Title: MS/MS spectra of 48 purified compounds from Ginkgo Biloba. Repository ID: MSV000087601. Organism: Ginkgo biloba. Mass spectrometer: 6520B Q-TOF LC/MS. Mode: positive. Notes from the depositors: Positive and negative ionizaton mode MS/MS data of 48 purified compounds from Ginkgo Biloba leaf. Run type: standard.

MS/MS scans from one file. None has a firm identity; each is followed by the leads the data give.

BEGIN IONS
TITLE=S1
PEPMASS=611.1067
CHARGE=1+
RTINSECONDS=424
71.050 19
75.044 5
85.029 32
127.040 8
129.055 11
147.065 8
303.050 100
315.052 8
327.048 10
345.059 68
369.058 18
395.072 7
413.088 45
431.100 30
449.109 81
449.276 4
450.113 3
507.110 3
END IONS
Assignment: Small ions: 147.065 C6H11O4+, 129.055 C6H9O3+.

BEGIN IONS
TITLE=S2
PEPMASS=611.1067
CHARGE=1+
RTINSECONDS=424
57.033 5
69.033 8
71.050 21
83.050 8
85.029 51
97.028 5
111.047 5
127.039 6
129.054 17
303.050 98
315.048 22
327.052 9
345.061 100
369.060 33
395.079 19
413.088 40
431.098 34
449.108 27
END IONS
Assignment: Small ions: 127.039 C6H7O3+, 69.033 C4H5O+.

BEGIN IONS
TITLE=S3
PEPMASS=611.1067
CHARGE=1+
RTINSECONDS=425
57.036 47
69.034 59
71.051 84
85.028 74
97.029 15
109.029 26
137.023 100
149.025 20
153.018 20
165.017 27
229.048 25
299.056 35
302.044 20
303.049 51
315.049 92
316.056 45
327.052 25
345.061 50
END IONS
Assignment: Small ions: 97.029 C5H5O2+, 69.034 C4H5O+.
